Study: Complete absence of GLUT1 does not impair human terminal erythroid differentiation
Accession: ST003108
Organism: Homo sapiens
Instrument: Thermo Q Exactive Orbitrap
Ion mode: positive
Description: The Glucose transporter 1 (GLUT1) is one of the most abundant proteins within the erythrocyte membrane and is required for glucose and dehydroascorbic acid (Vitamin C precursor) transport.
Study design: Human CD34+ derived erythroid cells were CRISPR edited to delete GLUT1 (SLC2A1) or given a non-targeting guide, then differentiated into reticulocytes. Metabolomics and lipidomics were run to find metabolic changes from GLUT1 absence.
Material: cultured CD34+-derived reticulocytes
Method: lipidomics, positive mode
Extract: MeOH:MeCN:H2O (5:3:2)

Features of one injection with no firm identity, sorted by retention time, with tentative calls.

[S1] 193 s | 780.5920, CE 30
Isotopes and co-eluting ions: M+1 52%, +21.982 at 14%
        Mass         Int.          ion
    389.3032          100
     81.0704           29      C6H9+
    118.1230           28   C6H16NO+
     93.0700           27      C7H9+
     95.0860           26     C7H11+
    121.1015           22     C9H13+
    392.2899           20
     67.0549           20      C5H7+
    294.3141           19
     69.0706           15      C5H9+
    107.0859           14     C8H11+
    184.0747           14 C5H15NO4P+
     83.0860           14     C6H11+
     79.0547           13      C6H7+
Which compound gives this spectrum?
The ion is C45H83NO7P+. Likely class: Glycerophospholipids.

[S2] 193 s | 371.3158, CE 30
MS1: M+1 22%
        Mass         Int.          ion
    129.0548          100    C6H9O3+
    111.0442           58    C6H7O2+
    101.0599           49    C5H9O2+
    285.0091           45
     92.1049           37
     71.0863           34     C5H11+
     91.0582           34
    147.0654           28   C6H11O4+
     73.0476           27
    231.2322           22  C14H31O2+
     57.0708           21      C4H9+
     92.0998           21
     59.0610           20
    126.1635           16
Identity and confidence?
Likely Di(2-ethylhexyl) adipate, CCCCC(CC)COC(=O)CCCCC(=O)OCC(CC)CCCC or a close isomer (C22H42O4, [M+H]+). Likely class: Fatty Acyls.
Ranked candidates for C22H42O4 [M+H]+: Di(2-ethylhexyl) adipate, CCCCC(CC)COC(=O)CCCCC(=O)OCC(CC)CCCC 0.29; Dioctyl adipate, CCCCCCCCOC(=O)CCCCC(=O)OCCCCCCCC 0.13; not listed 0.58

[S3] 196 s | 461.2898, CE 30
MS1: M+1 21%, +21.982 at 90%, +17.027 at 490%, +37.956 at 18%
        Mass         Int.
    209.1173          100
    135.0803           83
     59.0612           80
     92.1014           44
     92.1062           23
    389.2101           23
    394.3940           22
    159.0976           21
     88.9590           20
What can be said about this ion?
Ion formula probably C27H41O6+. This ion alone may not settle the call. Much of the strong signal is not assigned to this ion.

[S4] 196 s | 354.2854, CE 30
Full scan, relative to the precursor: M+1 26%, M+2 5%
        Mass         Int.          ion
    103.0758          100   C5H11O2+
     59.0500           19     C3H7O+
    129.5069           16
    157.4156           14
     75.6373           14
     93.9912           14
     68.6551           13
     75.4298           12
     73.4615           11
What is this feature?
Ion formula probably C17H40NO6+. Likely class: Organooxygen compounds. This scan alone may not settle the call.
Ranked candidates for C17H36O6 [M+NH4]+: CCCCCCOCCOCCOCCOCCOCCOC 0.14; not listed 0.86

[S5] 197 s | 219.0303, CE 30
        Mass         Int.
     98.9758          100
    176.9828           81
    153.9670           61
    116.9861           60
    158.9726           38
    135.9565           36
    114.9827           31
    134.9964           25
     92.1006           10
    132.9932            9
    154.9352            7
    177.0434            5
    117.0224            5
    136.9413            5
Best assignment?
Likely inorganic or metal-containing ion. The spectrum may be mixed.

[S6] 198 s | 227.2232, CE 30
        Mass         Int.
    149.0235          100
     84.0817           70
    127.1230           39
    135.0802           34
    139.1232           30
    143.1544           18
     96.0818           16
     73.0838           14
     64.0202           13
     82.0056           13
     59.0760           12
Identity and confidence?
Ion formula probably C12H27N4+. Much of the strong signal is not assigned to this ion. The spectrum may be mixed.

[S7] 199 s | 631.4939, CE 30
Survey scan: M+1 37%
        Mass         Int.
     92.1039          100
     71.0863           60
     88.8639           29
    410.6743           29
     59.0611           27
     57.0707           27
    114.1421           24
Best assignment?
Ion formula probably C39H67O6+. Much of the strong signal is not assigned to this ion.

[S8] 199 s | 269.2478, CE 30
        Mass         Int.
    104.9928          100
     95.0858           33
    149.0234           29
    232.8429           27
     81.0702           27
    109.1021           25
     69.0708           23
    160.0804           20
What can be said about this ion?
Ion formula probably C17H33O2+. This scan alone may not settle the call. Much of the strong signal is not assigned to this ion. The spectrum may be mixed.

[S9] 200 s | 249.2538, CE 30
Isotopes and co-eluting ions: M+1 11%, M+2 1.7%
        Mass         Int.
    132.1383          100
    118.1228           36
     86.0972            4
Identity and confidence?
Formula: undetermined. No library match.

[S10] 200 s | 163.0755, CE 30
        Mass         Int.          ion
    105.0338          100     C7H5O+
    163.0750           37 C10H11O2+ (precursor)
    121.1013           15
     61.0293            9    C2H5O2+
    115.9439            7
     97.0300            6
     63.9647            5
What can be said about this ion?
Ion formula probably C10H11O2+. The spectrum may be mixed.
Ranked candidates for C10H10O2 [M+H]+: 1-hexa-1,3,5-triynoxybutan-2-ol, C#CC#CC#COCC(O)CC 0.20; Allyl benzoate, C=CCOC(=O)c1ccccc1 0.12; 1-(7-methoxycyclohepta-1,3,4,6-tetraen-1-yl)ethanone, COC1=CC=C=CC=C1C(C)=O 0.11; not listed 0.57

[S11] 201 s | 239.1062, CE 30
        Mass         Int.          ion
    239.1057          100 C8H19N2O4S+ (precursor)
     89.0602           19    C4H9O2+
    131.1176           13  C6H15N2O+
    155.0319           10
    133.0857            7   C6H13O3+
     92.1041            7
     88.0763            5   C4H10NO+
    102.1276            4    C6H16N+
    123.0801            4    C8H11O+
     95.0858            4     C7H11+
     86.8695            3
    135.9169            3
Identity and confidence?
[M+H]+ of C8H18N2O4S; best candidate, uncertain: 4-(2-Hydroxyethyl)-1-piperazineethanesulfonic acid, O=S(=O)(O)CCN1CCN(CCO)CC1. This scan alone may not settle the call. The spectrum may be mixed.
Ranked candidates for C8H18N2O4S [M+H]+: 4-(2-Hydroxyethyl)-1-piperazineethanesulfonic acid, O=S(=O)(O)CCN1CCN(CCO)CC1 0.51; not listed 0.49

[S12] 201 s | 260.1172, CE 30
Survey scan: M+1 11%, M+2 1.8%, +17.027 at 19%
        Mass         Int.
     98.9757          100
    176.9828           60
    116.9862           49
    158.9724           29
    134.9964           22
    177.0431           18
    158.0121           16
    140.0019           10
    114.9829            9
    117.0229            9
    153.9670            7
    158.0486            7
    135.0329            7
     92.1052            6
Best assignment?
Likely calcium adduct ion: CaC10H22NO4+.

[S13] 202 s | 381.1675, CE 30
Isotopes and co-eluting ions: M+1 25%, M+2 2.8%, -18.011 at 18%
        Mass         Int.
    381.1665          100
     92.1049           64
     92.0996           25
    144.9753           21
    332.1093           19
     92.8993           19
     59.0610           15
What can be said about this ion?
The ion is C21H26NaO5+. This ion alone may not settle the call. Much of the strong signal is not assigned to this ion.

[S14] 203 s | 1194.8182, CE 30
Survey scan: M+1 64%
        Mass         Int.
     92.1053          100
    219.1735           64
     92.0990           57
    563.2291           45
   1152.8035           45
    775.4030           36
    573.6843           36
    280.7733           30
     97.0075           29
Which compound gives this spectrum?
Ion formula probably C73H112NO12+. Much of the strong signal is not assigned to this ion.

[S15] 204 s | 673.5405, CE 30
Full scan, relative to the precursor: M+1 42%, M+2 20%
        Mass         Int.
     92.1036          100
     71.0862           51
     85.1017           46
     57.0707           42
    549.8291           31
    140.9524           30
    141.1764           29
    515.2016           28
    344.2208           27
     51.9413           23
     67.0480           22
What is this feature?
Ion formula probably C42H73O6+. Much of the strong signal is not assigned to this ion.

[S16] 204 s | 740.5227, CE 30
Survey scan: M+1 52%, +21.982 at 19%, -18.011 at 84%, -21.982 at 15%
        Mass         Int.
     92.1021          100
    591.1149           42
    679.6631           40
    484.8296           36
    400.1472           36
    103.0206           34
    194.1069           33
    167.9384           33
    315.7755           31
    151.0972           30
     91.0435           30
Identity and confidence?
Ion formula probably C41H75NO8P+. Much of the strong signal is not assigned to this ion.

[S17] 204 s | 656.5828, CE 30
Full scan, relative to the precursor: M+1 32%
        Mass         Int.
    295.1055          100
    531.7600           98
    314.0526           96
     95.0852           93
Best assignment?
Ion formula probably C39H78NO6+. Much of the strong signal is not assigned to this ion.

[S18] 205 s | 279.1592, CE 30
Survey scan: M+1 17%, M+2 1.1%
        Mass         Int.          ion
    149.0233          100    C8H5O3+
     98.9758           27
    116.9863           13
     57.0707            9      C4H9+
    177.0436            8
    176.9827            8
     71.0862            6     C5H11+
    134.9964            4
     92.1010            4
    167.0341            4
    158.9724            4
    153.9668            4
Which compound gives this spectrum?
[M+H]+ of C16H22O4; best candidate, uncertain: MEHP, CCCCC(CC)COC(=O)c1ccccc1C(=O)O. Likely class: Benzene and substituted derivatives.
Ranked candidates for C16H22O4 [M+H]+: MEHP, CCCCC(CC)COC(=O)c1ccccc1C(=O)O 0.55; Dibutyl phthalate, CCCCOC(=O)c1ccccc1C(=O)OCCCC 0.08; Octyl hydrogen phthalate, CCCCCCCCOC(=O)c1ccccc1C(=O)O 0.06; Diisobutyl phthalate, CC(C)COC(=O)c1ccccc1C(=O)OCC(C)C 0.04; not listed 0.27

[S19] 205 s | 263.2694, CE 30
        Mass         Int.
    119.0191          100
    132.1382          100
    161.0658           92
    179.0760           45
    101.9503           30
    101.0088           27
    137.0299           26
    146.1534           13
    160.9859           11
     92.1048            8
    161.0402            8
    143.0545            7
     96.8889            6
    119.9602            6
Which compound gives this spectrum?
Ion formula probably C14H35N2O2+. Much of the strong signal is not assigned to this ion. The spectrum may be mixed.

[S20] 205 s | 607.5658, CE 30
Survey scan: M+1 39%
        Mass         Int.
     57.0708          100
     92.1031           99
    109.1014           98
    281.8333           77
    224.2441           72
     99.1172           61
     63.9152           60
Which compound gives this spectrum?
C39H75O4+; most likely C39H76O5 as [M+H-H2O]+. No structure assigned. Much of the strong signal is not assigned to this ion.

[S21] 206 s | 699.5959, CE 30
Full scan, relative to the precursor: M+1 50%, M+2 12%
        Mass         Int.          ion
    105.0008          100   C3H5O2S+
     71.0863           44     C5H11+
     85.1017           28     C6H13+
     92.1042           23
     57.0708           22      C4H9+
     73.0291           21    C3H5O2+
    123.0113           13   C3H7O3S+
    397.4338           12
    181.1786           10
     89.0059            9    C3H5OS+
     94.9194            9
     56.9266            8
What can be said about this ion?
C42H83O5S+; most likely C42H82O5S as [M+H]+. No structure assigned. This scan alone may not settle the call.
Ranked candidates for C42H82O5S [M+H]+: octadecyl 3-(3-octadecoxy-3-oxopropyl)sulfinylpropanoate, CCCCCCCCCCCCCCCCCCOC(=O)CCS(=O)CCC(=O)OCCCCCCCCCCCCCCCCCC 0.30; CC(C)CCCCCCCCCCCCCCCOC(=O)CC[S+]([O-])CCC(=O)OCCCCCCCCCCCCCCCC(C)C (in silico) 0.03; not listed 0.67

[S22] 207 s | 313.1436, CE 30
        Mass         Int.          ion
     91.0548          100      C7H7+
     92.1055           40
    149.0235           29    C8H5O3+
     92.0998           29
    121.9370           15
    265.2174           14
Identity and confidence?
[M+H]+ of C19H20O4; a weak lead is Benzyl butyl phthalate, CCCCOC(=O)c1ccccc1C(=O)OCc1ccccc1 or something close to it. Likely class: Benzene and substituted derivatives. This scan alone may not settle the call. The spectrum may be mixed.
Ranked candidates for C19H20O4 [M+H]+: Benzyl butyl phthalate, CCCCOC(=O)c1ccccc1C(=O)OCc1ccccc1 0.59; not listed 0.41

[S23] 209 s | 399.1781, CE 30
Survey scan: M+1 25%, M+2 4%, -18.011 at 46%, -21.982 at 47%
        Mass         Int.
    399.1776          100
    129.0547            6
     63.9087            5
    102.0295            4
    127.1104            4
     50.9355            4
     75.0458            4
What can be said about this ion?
The ion is C21H28NaO6+. This ion alone may not settle the call.

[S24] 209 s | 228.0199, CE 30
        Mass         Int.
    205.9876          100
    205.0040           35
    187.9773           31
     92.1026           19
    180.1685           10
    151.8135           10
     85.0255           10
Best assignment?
Likely inorganic or metal-containing ion. The spectrum may be mixed.

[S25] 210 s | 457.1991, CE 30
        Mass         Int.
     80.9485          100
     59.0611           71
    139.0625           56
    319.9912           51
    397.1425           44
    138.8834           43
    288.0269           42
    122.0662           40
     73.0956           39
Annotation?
The ion is C24H34KO6+. This ion alone may not settle the call. Much of the strong signal is not assigned to this ion. The spectrum may be mixed.

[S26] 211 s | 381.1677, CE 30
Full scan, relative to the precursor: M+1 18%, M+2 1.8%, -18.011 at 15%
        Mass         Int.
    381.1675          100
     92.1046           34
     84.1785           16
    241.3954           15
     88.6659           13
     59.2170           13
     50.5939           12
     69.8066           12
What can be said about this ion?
Ion formula probably C21H26NaO5+. This ion alone may not settle the call. Much of the strong signal is not assigned to this ion.

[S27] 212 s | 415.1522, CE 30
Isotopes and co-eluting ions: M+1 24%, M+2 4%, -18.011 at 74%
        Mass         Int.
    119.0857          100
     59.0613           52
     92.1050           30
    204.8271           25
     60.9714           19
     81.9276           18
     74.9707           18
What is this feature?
Ion formula probably C21H28KO6+. This ion alone may not settle the call. Much of the strong signal is not assigned to this ion.

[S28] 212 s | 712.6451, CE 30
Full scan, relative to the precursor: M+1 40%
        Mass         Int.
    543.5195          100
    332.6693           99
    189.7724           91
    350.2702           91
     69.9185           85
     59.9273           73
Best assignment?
Ion formula probably C43H86NO6+. Much of the strong signal is not assigned to this ion.

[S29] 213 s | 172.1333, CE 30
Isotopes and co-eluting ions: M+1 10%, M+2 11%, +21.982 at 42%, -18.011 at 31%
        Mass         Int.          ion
    172.1327          100 C9H18NO2+ (precursor)
    112.0760           83   C6H10NO+
    154.1228           42   C9H16NO+
     92.1033           18
     70.8764           15
    102.8634           14
    164.8405           14
Annotation?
C9H18NO2+; most likely C9H17NO2 as [M+H]+. No structure assigned.
Ranked candidates for C9H17NO2 [M+H]+: gabapentin, NCC1(CC(=O)O)CCCCC1 0.16; not listed 0.84
